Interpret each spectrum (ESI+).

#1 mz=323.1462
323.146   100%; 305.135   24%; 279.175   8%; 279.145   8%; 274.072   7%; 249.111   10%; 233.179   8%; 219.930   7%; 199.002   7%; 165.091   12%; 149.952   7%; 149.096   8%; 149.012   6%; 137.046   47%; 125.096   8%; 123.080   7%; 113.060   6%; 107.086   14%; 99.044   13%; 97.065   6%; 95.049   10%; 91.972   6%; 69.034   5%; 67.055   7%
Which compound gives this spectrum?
Tentative composition C15H24NaO6+. A better scan would help confirm this. Estimated probability 0.72. Observed at 2.8 min.
Peak formulas, by exact mass: m/z 323.146 C15H24NaO6+ precursor; m/z 305.135 C15H22NaO5+ loss of H2O; m/z 249.111 C14H17O4+ loss of CH7NaO2; m/z 165.091 C10H13O2+ loss of C5H11NaO4; m/z 149.096 C10H13O+ loss of C5H11NaO5; m/z 125.096 C8H13O+ loss of C7H11NaO5; m/z 123.080 C8H11O+; m/z 113.060 C6H9O2+; m/z 107.086 C8H11+; m/z 99.044 C5H7O2+; m/z 97.065 C6H9O+; m/z 95.049 C6H7O+; m/z 69.034 C4H5O+; m/z 67.055 C5H7+

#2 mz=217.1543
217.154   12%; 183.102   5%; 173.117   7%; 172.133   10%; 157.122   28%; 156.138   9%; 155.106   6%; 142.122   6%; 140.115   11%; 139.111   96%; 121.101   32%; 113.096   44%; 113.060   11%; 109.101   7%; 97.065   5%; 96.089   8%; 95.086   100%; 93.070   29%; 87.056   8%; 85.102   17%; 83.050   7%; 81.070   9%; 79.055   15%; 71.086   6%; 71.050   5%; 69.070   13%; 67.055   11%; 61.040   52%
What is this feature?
C10H21N2O3+; most likely C10H20N2O3 as [M+H]+. No structure assigned. A better scan would help confirm this. Estimated probability 0.74. Observed at 2.8 min.
Peak formulas, by exact mass: m/z 217.154 C10H21N2O3+ precursor; m/z 173.117 C9H17O3+ loss of CH4N2; m/z 172.133 C9H18NO2+ loss of CH3NO; m/z 157.122 C9H17O2+ loss of CH4N2O; m/z 156.138 C9H18NO+ loss of CH3NO2; m/z 155.106 C9H15O2+ loss of CH6N2O; m/z 142.122 C8H16NO+ loss of C2H5NO2; m/z 139.111 C9H15O+ loss of CH6N2O2; m/z 121.101 C9H13+ loss of CH8N2O3; m/z 113.096 C7H13O+ loss of C3H8N2O2; m/z 113.060 C6H9O2+ loss of C4H12N2O; m/z 109.101 C8H13+ loss of C2H8N2O3; m/z 97.065 C6H9O+ loss of C4H12N2O2; m/z 95.086 C7H11+ loss of C3H10N2O3; m/z 93.070 C7H9+ loss of C3H12N2O3; m/z 87.056 C3H7N2O+ loss of C7H14O2; m/z 85.102 C6H13+ loss of C4H8N2O3; m/z 83.050 C5H7O+ loss of C5H14N2O2; m/z 81.070 C6H9+ loss of C4H12N2O3; m/z 79.055 C6H7+ loss of C4H14N2O3; m/z 71.086 C5H11+ loss of C5H10N2O3; m/z 71.050 C4H7O+ loss of C6H14N2O2; m/z 69.070 C5H9+ loss of C5H12N2O3; m/z 67.055 C5H7+ loss of C5H14N2O3

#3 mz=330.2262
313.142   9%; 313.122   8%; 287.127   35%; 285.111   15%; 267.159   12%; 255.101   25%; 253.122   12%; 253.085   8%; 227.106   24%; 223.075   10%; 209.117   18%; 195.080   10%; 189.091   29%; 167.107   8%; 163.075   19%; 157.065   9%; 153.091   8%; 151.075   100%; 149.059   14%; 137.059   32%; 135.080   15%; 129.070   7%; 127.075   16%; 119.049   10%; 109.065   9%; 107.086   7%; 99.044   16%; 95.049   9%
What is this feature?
Tentative composition C17H32NO5+. Estimated probability 0.67. Observed at 2.8 min.
Peak formulas, by exact mass: m/z 267.159 C15H23O4+ loss of C2H9NO; m/z 167.107 C10H15O2+ loss of C7H17NO3; m/z 163.075 C10H11O2+ loss of C7H21NO3; m/z 157.065 C11H9O+ loss of C6H23NO4; m/z 153.091 C9H13O2+ loss of C8H19NO3; m/z 151.075 C9H11O2+ loss of C8H21NO3; m/z 149.059 C9H9O2+ loss of C8H23NO3; m/z 137.059 C8H9O2+ loss of C9H23NO3; m/z 135.080 C9H11O+ loss of C8H21NO4; m/z 129.070 C10H9+; m/z 127.075 C7H11O2+; m/z 119.049 C8H7O+; m/z 109.065 C7H9O+; m/z 107.086 C8H11+; m/z 99.044 C5H7O2+; m/z 95.049 C6H7O+

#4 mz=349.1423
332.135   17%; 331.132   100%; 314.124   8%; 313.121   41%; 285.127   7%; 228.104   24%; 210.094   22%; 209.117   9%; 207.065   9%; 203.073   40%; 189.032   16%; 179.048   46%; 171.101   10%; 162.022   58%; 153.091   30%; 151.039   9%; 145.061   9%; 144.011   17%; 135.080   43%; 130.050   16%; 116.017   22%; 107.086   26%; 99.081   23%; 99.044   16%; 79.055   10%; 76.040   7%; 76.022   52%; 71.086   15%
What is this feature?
C14H25N2O6S+; most likely C14H24N2O6S as [M+H]+. No structure assigned. Likely class: Carboxylic acids and derivatives. Estimated probability 0.90. Observed at 2.8 min.
Structure candidates for C14H24N2O6S [M+H]+, most likely first: 0.10 CCCCCC(=O)C(CC(=O)O)SCC(N)C(=O)NCC(=O)O (in silico); 0.90 other
Peak formulas, by exact mass: m/z 331.132 C14H23N2O5S+ loss of H2O; m/z 313.121 C14H21N2O4S+ loss of 2 H2O; m/z 285.127 C13H21N2O3S+ loss of CH2O2 + H2O; m/z 228.104 C11H18NO2S+ loss of C3H7NO4; m/z 210.094 C11H16NOS+ loss of C3H9NO5; m/z 209.117 C12H17O3+ loss of C2H8N2O3S; m/z 207.065 C11H11O4+ loss of C3H14N2O2S; m/z 203.073 C9H15O3S+ loss of C5H10N2O3; m/z 189.032 C6H9N2O3S+ loss of C8H16O3; m/z 179.048 C5H11N2O3S+ loss of C9H14O3; m/z 171.101 C9H15O3+ loss of C5H10N2O3S; m/z 162.022 C5H8NO3S+ loss of C9H17NO3; m/z 153.091 C9H13O2+ loss of C5H12N2O4S; m/z 151.039 C8H7O3+ loss of C6H18N2O3S; m/z 145.061 C5H9N2O3+; m/z 144.011 C5H6NO2S+; m/z 135.080 C9H11O+; m/z 130.050 C5H8NO3+; m/z 116.017 C4H6NOS+; m/z 107.086 C8H11+; m/z 99.081 C6H11O+; m/z 99.044 C5H7O2+; m/z 79.055 C6H7+; m/z 76.040 C2H6NO2+; m/z 76.022 C2H6NS+; m/z 71.086 C5H11+

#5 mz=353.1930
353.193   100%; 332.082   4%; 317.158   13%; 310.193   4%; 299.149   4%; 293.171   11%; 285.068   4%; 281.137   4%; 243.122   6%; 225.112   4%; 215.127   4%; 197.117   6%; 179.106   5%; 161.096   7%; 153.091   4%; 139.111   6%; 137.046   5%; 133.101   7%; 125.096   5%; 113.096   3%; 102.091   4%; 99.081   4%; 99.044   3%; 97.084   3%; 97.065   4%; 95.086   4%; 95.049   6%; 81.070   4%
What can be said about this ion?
Tentative composition C17H30NaO6+. A better scan would help confirm this. Estimated probability 0.75. Observed at 2.8 min.
Peak formulas, by exact mass: m/z 353.193 C17H30NaO6+ precursor; m/z 293.171 C15H26NaO4+ loss of C2H4O2; m/z 281.137 C13H22NaO5+ loss of C4H8O; m/z 243.122 C12H19O5+ loss of C5H11NaO; m/z 225.112 C12H17O4+ loss of C5H13NaO2; m/z 215.127 C11H19O4+ loss of C6H11NaO2; m/z 197.117 C11H17O3+ loss of C6H13NaO3; m/z 179.106 C11H15O2+ loss of C6H15NaO4; m/z 161.096 C11H13O+ loss of C6H17NaO5; m/z 153.091 C9H13O2+; m/z 139.111 C9H15O+; m/z 133.101 C10H13+; m/z 125.096 C8H13O+; m/z 113.096 C7H13O+; m/z 99.081 C6H11O+; m/z 99.044 C5H7O2+; m/z 97.065 C6H9O+; m/z 95.086 C7H11+; m/z 95.049 C6H7O+; m/z 81.070 C6H9+

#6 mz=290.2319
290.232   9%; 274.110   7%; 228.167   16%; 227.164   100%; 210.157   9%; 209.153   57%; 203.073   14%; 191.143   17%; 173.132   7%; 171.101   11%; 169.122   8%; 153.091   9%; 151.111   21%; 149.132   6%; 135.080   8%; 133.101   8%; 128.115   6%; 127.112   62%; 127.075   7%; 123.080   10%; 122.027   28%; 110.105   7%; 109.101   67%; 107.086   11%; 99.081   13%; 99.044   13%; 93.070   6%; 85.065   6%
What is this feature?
C15H32NO4+; most likely C15H28O4 as [M+NH4]+. No structure assigned. Estimated probability 0.83. Observed at 2.8 min.
Peak formulas, by exact mass: m/z 290.232 C15H32NO4+ precursor; m/z 227.164 C13H23O3+ loss of C2H9NO; m/z 209.153 C13H21O2+ loss of C2H11NO2; m/z 191.143 C13H19O+ loss of C2H13NO3; m/z 173.132 C13H17+ loss of C2H15NO4; m/z 153.091 C9H13O2+ loss of C6H19NO2; m/z 151.111 C10H15O+ loss of C5H17NO3; m/z 149.132 C11H17+ loss of C4H15NO4; m/z 135.080 C9H11O+ loss of C6H21NO3; m/z 133.101 C10H13+ loss of C5H19NO4; m/z 127.112 C8H15O+ loss of C7H17NO3; m/z 127.075 C7H11O2+ loss of C8H21NO2; m/z 123.080 C8H11O+ loss of C7H21NO3; m/z 109.101 C8H13+ loss of C7H19NO4; m/z 107.086 C8H11+ loss of C7H21NO4; m/z 99.081 C6H11O+ loss of C9H21NO3; m/z 99.044 C5H7O2+ loss of C10H25NO2; m/z 93.070 C7H9+ loss of C8H23NO4; m/z 85.065 C5H9O+

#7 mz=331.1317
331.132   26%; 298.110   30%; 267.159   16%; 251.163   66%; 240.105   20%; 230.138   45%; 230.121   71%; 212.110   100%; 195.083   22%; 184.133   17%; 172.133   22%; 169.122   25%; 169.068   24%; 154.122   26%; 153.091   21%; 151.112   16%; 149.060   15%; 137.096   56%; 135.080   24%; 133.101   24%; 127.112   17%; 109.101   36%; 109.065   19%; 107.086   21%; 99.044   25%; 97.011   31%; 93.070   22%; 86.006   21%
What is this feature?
Tentative composition C14H23N2O5S+. Another ion of the same compound would help confirm this. Estimated probability 0.75. Observed at 2.9 min.
Peak formulas, by exact mass: m/z 331.132 C14H23N2O5S+ precursor; m/z 240.105 C12H18NO2S+ loss of C2H5NO3; m/z 230.138 C11H20NO4+ loss of C3H3NOS; m/z 230.121 C11H20NO2S+ loss of C3H3NO3; m/z 212.110 C11H18NOS+ loss of C3H5NO4; m/z 195.083 C11H15OS+ loss of C3H8N2O4; m/z 184.133 C10H18NO2+ loss of C4H5NO3S; m/z 172.133 C9H18NO2+ loss of C5H5NO3S; m/z 169.122 C10H17O2+ loss of C4H6N2O3S; m/z 169.068 C9H13OS+ loss of C5H10N2O4; m/z 154.122 C9H16NO+ loss of C5H7NO4S; m/z 153.091 C9H13O2+ loss of C5H10N2O3S; m/z 151.112 C10H15O+ loss of C4H8N2O4S; m/z 149.060 C9H9O2+ loss of C5H14N2O3S; m/z 137.096 C9H13O+ loss of C5H10N2O4S; m/z 135.080 C9H11O+ loss of C5H12N2O4S; m/z 133.101 C10H13+ loss of C4H10N2O5S; m/z 127.112 C8H15O+; m/z 109.101 C8H13+; m/z 109.065 C7H9O+; m/z 107.086 C8H11+; m/z 99.044 C5H7O2+; m/z 97.011 C5H5S+; m/z 93.070 C7H9+; m/z 86.006 C3H4NS+

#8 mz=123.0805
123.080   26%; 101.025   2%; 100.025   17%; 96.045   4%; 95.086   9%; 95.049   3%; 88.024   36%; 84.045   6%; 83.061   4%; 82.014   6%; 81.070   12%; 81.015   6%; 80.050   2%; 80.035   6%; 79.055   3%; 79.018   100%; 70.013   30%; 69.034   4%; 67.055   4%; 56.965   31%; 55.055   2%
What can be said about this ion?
C8H11O+; most likely C8H10O as [M+H]+. No structure assigned. Observed at 2.9 min.

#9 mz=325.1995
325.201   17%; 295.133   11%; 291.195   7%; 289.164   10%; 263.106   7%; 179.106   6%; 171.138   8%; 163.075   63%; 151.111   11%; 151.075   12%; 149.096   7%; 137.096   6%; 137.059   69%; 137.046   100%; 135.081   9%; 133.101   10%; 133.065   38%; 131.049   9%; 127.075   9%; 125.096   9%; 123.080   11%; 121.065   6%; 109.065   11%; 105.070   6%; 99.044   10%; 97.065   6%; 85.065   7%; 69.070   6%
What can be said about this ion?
C18H29O5+; most likely C18H28O5 as [M+H]+. No structure assigned. A better scan would help confirm this. Estimated probability 0.70. Observed at 2.9 min.
Peak formulas, by exact mass: m/z 325.201 C18H29O5+ precursor; m/z 179.106 C11H15O2+ loss of C7H14O3; m/z 171.138 C10H19O2+ loss of C8H10O3; m/z 163.075 C10H11O2+ loss of C8H18O3; m/z 151.111 C10H15O+ loss of C8H14O4; m/z 151.075 C9H11O2+ loss of C9H18O3; m/z 149.096 C10H13O+ loss of C8H16O4; m/z 137.096 C9H13O+ loss of C9H16O4; m/z 137.059 C8H9O2+ loss of C10H20O3; m/z 135.081 C9H11O+ loss of C9H18O4; m/z 133.101 C10H13+ loss of C8H16O5; m/z 133.065 C9H9O+ loss of C9H20O4; m/z 131.049 C9H7O+ loss of C9H22O4; m/z 127.075 C7H11O2+ loss of C11H18O3; m/z 125.096 C8H13O+; m/z 123.080 C8H11O+; m/z 121.065 C8H9O+; m/z 109.065 C7H9O+; m/z 105.070 C8H9+; m/z 99.044 C5H7O2+; m/z 97.065 C6H9O+; m/z 85.065 C5H9O+; m/z 69.070 C5H9+

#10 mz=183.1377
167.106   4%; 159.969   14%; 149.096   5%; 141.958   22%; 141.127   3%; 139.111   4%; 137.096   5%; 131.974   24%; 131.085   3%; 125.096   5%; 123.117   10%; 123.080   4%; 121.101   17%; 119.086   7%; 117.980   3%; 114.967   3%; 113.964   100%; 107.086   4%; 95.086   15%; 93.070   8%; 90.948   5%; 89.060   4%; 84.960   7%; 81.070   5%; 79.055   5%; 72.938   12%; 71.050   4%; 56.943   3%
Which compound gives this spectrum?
C11H19O2+; most likely C11H18O2 as [M+H]+. No structure assigned. Some main peaks are unassigned, so the spectrum may be mixed. Observed at 2.9 min.

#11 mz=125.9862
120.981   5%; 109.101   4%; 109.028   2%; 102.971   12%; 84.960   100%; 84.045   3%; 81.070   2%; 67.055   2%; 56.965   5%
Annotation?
Likely calcium adduct ion: CaC3H4NO2+. Estimated probability 0.65. Observed at 2.9 min.

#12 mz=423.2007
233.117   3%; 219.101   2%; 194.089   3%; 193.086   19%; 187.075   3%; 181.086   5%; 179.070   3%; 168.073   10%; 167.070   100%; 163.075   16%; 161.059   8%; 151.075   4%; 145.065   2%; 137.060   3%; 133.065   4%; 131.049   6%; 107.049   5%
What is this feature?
[M+H]+ of C22H30O8; best candidate, uncertain: 5,5'-Dimethoxysecoisolariciresinol, COc1cc(CC(CO)C(CO)Cc2cc(OC)c(O)c(OC)c2)cc(OC)c1O. Likely class: Dibenzylbutane lignans. Estimated probability 0.56. Observed at 2.9 min.
Structure candidates for C22H30O8 [M+H]+, most likely first: 0.56 5,5'-Dimethoxysecoisolariciresinol, COc1cc(CC(CO)C(CO)Cc2cc(OC)c(O)c(OC)c2)cc(OC)c1O; 0.04 COc1cc(CC(O)C(O)CC(O)CCc2cc(OC)c(O)c(OC)c2)ccc1O; 0.40 other
Peak formulas, by exact mass: m/z 193.086 C11H13O3+; m/z 181.086 C10H13O3+; m/z 167.070 C9H11O3+; m/z 163.075 C10H11O2+; m/z 161.059 C10H9O2+; m/z 151.075 C9H11O2+; m/z 131.049 C9H7O+; m/z 107.049 C7H7O+

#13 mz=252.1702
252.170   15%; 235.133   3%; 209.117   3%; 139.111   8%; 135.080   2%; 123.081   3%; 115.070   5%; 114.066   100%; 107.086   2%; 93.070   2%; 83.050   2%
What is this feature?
Tentative composition C13H22N3O2+. Another ion of the same compound would help confirm this. Estimated probability 0.83. Observed at 2.9 min.
Peak formulas, by exact mass: m/z 252.170 C13H22N3O2+ precursor; m/z 139.111 C9H15O+ loss of C4H7N3O; m/z 114.066 C4H8N3O+ loss of C9H14O

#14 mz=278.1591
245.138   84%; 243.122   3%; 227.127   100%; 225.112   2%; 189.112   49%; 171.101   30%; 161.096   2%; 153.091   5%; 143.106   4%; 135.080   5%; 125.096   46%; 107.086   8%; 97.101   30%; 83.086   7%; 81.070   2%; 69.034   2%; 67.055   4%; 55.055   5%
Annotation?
C12H24NO6+; most likely C12H20O6 as [M+NH4]+. No structure assigned. Observed at 2.9 min.

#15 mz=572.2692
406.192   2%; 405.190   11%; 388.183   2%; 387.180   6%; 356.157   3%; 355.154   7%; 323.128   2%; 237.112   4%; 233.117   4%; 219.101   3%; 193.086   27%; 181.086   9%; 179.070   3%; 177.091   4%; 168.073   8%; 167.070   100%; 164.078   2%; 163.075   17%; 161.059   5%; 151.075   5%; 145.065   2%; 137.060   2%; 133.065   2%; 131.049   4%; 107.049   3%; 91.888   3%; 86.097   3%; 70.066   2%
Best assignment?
[M+NH4]+ of C27H38O12; a weak lead is Ssioriside, COc1cc(CC(CO)C(COC2OCC(O)C(O)C2O)Cc2cc(OC)c(O)c(OC)c2)cc(OC)c1O or something close to it. Likely class: Lignan glycosides. Estimated probability 0.68. Observed at 2.9 min.
Structure candidates for C27H38O12 [M+NH4]+, most likely first: 0.68 Ssioriside, COc1cc(CC(CO)C(COC2OCC(O)C(O)C2O)Cc2cc(OC)c(O)c(OC)c2)cc(OC)c1O; 0.32 other
Peak formulas, by exact mass: m/z 405.190 C22H29O7+ loss of C5H13NO5; m/z 233.117 C14H17O3+; m/z 193.086 C11H13O3+; m/z 181.086 C10H13O3+; m/z 167.070 C9H11O3+; m/z 163.075 C10H11O2+; m/z 161.059 C10H9O2+; m/z 151.075 C9H11O2+; m/z 131.049 C9H7O+

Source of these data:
Organism: Homo sapiens
Acquired on: Q Exactive
Study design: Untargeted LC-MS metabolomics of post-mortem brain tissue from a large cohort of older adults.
Sample: material: brain tissue
Dataset: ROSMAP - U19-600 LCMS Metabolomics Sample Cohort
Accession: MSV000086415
